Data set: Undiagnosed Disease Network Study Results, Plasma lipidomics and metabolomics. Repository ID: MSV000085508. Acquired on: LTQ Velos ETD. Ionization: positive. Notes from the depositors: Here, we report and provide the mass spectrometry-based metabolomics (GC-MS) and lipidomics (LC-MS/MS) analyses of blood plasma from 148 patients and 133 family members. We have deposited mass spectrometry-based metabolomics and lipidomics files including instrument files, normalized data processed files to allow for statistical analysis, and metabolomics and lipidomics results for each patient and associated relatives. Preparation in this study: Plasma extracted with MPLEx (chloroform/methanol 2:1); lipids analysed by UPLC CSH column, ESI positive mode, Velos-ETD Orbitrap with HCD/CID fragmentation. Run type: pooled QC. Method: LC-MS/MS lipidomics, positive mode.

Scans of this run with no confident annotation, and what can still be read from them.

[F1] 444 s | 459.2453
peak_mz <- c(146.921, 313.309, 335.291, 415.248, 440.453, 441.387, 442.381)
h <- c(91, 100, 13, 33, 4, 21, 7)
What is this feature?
Best ion formula, uncertain: C21H41NaO7P+. A better scan would help confirm this.

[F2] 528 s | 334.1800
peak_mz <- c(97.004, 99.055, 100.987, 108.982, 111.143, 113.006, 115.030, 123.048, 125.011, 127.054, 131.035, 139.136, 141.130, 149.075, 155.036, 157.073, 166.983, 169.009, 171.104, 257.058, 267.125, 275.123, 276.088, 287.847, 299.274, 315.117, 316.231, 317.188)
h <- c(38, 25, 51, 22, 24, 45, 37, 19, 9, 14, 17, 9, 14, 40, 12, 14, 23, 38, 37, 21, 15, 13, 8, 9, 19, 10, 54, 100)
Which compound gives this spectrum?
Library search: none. No confident formula. By mass alone: 127.054 C10H7+, 99.055 C4H7N2O+.

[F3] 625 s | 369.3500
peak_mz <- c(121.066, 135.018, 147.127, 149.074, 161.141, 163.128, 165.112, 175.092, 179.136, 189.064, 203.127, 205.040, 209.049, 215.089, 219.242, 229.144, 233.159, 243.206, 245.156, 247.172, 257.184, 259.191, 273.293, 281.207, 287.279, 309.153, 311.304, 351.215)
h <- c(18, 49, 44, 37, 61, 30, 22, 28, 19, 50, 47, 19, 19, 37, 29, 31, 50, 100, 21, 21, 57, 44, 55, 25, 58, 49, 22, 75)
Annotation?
Ion formula C27H45+; adduct and structure open. A better scan would help confirm this. Some main peaks are unassigned, so the spectrum may be mixed.

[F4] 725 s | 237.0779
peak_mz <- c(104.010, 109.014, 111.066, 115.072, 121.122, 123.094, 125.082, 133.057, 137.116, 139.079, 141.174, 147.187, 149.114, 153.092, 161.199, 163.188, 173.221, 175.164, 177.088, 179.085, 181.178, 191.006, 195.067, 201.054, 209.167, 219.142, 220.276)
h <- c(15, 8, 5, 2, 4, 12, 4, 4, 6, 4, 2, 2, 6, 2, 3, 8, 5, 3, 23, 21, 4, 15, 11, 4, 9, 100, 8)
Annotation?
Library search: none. No confident formula. Neutral losses: C2H2O to 195.067. By mass alone: 111.066 C4H7N4+.

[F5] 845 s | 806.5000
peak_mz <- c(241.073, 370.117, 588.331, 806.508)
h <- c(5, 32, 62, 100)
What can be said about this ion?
Ion C48H69N3NaO6+, likely [M+Na]+ of C48H69N3O6; structure open. Class: Benzene and substituted derivatives. A better scan would help confirm this.
Peak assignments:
241.073 C15H10N2Na+
370.117 C22H16N3O3+
588.331 C36H46NO6+
806.508 C48H69N3NaO6+ precursor
Structure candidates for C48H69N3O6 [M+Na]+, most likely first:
Irganox 3114, CC(C)(C)c1cc(Cn2c(=O)n(Cc3cc(C(C)(C)C)c(O)c(C(C)(C)C)c3)c(=O)n(Cc3cc(C(C)(C)C)c(O)c(C(C)(C)C)c3)c2=O)cc(C(C)(C)C)c1O, p=30%
not listed, p=70%

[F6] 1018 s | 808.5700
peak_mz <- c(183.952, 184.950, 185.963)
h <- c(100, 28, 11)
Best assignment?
Best ion formula, uncertain: C46H81NO8P+. What was isolated is the M+2 isotope of that ion.

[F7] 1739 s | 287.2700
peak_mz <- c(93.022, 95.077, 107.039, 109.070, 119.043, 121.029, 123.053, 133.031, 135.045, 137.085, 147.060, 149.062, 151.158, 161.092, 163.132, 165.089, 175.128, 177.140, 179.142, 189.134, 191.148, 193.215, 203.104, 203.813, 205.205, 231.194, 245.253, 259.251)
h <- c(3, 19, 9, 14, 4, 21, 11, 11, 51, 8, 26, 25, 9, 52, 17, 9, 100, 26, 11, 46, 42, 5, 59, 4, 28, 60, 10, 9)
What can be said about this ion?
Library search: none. No confident formula.

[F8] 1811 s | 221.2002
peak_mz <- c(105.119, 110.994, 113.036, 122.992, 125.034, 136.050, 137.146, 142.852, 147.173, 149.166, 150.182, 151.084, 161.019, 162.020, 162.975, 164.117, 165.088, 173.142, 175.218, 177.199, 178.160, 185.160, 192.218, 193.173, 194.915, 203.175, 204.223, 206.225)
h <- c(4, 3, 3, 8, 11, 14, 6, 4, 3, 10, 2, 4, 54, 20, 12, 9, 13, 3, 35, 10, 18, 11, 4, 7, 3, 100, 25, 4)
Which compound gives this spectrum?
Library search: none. No confident formula.

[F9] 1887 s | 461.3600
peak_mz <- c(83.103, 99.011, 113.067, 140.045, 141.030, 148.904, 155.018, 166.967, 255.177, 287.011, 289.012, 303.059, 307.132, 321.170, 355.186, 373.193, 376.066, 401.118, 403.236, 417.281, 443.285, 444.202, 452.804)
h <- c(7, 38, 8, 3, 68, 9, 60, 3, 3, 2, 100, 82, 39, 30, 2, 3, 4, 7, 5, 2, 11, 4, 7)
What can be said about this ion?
Best ion formula, uncertain: C29H49O4+. Another ion of the same compound would help confirm this. Some main peaks are unassigned, so the spectrum may be mixed.
